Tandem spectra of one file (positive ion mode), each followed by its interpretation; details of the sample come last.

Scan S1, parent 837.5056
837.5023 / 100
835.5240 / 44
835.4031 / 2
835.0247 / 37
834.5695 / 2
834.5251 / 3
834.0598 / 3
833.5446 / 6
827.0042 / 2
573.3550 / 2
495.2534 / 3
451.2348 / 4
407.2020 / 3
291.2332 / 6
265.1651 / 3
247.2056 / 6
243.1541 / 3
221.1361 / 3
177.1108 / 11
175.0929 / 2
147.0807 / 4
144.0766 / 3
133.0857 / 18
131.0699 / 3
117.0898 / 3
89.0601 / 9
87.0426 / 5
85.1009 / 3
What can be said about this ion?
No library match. No confident formula. Small ions: 133.0857 C6H13O3+, 131.0699 C6H11O3+, 89.0601 C4H9O2+, 85.1009 C6H13+. It comes off at 6.3 min.

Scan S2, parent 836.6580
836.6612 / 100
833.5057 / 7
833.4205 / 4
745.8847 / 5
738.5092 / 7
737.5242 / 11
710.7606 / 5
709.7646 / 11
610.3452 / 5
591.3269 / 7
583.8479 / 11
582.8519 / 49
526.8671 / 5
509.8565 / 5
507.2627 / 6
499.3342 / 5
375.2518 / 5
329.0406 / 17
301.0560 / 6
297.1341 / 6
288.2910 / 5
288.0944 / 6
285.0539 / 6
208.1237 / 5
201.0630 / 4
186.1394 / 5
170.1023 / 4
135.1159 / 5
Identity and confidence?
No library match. No confident formula. Small ions: 135.1159 C10H15+. It comes off at 5.7 min.

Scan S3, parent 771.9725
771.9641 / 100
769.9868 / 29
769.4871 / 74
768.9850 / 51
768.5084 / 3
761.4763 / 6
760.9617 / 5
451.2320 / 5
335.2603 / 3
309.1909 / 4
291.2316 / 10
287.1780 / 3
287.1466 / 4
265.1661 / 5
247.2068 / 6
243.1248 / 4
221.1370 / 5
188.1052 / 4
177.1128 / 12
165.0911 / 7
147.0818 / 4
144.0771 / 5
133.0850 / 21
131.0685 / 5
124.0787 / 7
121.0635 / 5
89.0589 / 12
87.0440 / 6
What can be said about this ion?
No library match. No confident formula. Small ions: 165.0911 C10H13O2+, 89.0589 C4H9O2+, 87.0440 C4H7O2+. It comes off at 6.3 min.

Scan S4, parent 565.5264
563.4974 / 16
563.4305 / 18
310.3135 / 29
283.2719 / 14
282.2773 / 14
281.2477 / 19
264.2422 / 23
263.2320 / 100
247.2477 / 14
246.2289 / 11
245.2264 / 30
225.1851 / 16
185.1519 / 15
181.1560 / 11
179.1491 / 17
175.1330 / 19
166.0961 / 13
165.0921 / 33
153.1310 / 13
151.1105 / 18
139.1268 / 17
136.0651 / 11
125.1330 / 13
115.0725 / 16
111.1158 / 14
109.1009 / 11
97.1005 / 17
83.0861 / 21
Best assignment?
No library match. No confident formula. Small ions: 125.1330 C9H17+, 111.1158 C8H15+, 109.1009 C8H13+, 97.1005 C7H13+, 83.0861 C6H11+. It comes off at 8.8 min.

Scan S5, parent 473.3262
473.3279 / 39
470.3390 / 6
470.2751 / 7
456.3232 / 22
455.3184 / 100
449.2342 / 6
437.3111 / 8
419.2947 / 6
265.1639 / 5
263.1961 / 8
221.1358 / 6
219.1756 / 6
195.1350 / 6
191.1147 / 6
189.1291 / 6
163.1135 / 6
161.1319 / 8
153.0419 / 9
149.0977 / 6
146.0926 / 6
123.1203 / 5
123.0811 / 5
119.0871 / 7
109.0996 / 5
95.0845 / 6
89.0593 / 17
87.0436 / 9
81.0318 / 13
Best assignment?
Peaks explained: 419.2947 C29H39O2+, 161.1319 C12H17+, 95.0845 C7H11+, 87.0436 C4H7O2+. Ion formula C29H45O5+; adduct and structure open. It comes off at 6.4 min.

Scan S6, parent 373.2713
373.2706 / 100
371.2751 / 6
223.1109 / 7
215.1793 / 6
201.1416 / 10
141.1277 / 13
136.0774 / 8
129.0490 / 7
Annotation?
Ion formula probably C22H38NaO3+. Another ion of the same compound would help confirm this. It comes off at 7.2 min.

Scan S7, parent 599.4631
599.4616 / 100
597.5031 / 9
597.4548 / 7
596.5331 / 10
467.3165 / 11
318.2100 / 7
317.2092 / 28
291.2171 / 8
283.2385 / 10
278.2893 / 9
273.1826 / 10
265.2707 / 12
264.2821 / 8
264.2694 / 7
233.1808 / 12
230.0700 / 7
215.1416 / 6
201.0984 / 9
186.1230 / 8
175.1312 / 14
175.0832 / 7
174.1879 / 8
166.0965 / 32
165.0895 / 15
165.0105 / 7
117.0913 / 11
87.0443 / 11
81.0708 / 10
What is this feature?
Ion formula C36H64NaO5+; adduct and structure open. Another ion of the same compound would help confirm this. It comes off at 9.1 min.

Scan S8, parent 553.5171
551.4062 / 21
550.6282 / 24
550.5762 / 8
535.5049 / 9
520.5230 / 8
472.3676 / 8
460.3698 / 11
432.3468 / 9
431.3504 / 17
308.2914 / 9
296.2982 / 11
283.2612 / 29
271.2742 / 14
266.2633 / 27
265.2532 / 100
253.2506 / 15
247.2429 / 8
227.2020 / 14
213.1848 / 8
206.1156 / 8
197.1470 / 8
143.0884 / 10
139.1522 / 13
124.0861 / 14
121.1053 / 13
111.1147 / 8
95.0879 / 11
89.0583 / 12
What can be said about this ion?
Fragment formulas: 535.5049 C35H67O3+, 265.2532 C18H33O+, 213.1848 C13H25O2+. Ion formula probably C35H69O4+. It comes off at 9.0 min.

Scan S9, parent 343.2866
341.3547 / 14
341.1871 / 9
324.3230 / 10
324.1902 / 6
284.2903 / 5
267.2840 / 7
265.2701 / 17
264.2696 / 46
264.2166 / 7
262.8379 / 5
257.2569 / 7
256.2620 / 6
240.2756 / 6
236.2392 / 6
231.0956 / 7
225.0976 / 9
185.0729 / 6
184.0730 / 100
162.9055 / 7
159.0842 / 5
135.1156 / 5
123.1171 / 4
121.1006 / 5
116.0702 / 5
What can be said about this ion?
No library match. No confident formula. Small ions: 121.1006 C9H13+, 116.0702 C5H10NO2+. It comes off at 8.5 min.

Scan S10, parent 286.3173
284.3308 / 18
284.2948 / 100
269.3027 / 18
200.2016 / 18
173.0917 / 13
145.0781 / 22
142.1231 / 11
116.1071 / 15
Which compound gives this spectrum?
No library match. No confident formula. It comes off at 7.9 min.

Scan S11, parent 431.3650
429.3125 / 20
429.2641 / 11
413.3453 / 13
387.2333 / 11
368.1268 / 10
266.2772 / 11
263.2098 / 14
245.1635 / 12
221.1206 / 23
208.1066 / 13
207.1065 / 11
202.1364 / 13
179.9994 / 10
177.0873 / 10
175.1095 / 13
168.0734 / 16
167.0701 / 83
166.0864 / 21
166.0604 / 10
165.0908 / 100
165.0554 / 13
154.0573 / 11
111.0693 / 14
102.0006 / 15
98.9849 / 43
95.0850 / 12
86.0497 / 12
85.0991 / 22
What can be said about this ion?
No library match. No confident formula. Small ions: 166.0864 C9H12NO2+, 95.0850 C7H11+. It comes off at 7.8 min.

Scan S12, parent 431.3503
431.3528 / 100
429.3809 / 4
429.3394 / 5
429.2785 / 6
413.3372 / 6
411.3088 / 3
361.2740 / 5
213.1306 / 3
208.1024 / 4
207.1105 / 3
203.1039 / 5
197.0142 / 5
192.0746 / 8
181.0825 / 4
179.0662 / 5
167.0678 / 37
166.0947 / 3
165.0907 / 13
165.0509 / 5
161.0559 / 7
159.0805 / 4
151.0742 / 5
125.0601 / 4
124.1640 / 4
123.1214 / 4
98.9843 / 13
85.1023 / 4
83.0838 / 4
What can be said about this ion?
Ion formula probably C28H47O3+. A better scan would help confirm this. It comes off at 8.0 min.

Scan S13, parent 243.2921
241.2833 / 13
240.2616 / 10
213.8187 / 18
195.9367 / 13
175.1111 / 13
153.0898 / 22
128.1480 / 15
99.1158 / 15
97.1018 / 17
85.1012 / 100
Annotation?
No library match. No confident formula. It comes off at 7.0 min.

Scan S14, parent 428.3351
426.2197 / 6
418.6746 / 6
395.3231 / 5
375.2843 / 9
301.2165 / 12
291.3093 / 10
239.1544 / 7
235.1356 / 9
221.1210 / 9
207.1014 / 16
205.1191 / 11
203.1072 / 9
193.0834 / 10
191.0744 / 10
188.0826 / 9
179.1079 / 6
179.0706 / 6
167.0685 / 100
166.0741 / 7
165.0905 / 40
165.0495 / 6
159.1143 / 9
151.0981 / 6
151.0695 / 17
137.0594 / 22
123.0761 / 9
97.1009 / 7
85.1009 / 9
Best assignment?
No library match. No confident formula. Small ions: 97.1009 C7H13+, 85.1009 C6H13+. It comes off at 8.6 min.

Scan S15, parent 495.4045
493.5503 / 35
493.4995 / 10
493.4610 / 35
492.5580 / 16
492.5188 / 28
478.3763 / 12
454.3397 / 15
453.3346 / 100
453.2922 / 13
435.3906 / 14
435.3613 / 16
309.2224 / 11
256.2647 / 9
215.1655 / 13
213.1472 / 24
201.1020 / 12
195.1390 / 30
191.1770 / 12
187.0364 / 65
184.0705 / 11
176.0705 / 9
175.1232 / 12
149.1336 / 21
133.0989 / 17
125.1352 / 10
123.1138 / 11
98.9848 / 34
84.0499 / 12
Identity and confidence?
Ion formula probably C30H55O5+. A better scan would help confirm this. It comes off at 8.6 min.

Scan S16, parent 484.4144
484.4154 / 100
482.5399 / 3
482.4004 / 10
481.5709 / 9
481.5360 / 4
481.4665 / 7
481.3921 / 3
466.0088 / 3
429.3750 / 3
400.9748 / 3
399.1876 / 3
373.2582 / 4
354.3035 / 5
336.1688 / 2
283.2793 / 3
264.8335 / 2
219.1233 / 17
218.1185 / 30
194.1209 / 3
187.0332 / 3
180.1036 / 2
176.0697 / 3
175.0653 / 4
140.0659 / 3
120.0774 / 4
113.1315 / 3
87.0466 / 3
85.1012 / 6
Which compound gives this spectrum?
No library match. No confident formula. Small ions: 113.1315 C8H17+, 85.1012 C6H13+. It comes off at 9.0 min.

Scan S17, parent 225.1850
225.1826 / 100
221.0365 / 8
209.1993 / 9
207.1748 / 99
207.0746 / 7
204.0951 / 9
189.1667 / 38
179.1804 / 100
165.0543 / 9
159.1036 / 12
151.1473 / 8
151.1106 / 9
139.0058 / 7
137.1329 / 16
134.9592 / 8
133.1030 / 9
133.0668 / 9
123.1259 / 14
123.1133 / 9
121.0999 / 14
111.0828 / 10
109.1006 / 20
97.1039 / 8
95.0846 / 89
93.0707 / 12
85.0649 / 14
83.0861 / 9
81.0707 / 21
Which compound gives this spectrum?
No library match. No confident formula. Losses from the precursor: H2O to 207.1748, CH2O2 to 179.1804. Small ions: 137.1329 C10H17+, 109.1006 C8H13+, 95.0846 C7H11+, 85.0649 C5H9O+, 83.0861 C6H11+. It comes off at 5.7 min.

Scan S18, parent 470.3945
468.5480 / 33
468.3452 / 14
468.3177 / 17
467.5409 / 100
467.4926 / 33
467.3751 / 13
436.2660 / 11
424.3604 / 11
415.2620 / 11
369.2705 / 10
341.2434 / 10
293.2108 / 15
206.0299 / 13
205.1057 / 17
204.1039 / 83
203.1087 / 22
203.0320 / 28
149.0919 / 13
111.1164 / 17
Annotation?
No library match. No confident formula. Small ions: 149.0919 C5H13N2O3+, 111.1164 C8H15+. It comes off at 8.7 min.

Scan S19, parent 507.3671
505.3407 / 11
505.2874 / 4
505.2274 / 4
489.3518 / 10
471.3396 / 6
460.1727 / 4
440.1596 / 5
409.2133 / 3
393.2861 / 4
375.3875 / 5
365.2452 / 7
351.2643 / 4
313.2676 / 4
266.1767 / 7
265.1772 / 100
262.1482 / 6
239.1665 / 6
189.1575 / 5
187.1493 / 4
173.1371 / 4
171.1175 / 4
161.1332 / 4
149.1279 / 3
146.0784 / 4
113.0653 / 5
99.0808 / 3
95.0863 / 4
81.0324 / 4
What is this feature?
Ion formula probably C30H51O6+. A better scan would help confirm this. It comes off at 5.7 min.

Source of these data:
Species: Homo sapiens
Mass spectrometer: maXis
Study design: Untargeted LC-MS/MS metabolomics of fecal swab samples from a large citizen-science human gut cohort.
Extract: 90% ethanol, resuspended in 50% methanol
Material: feces
Clinical group: unhealthy (not otherwise specified)
Title: AmericanGut3K dataset
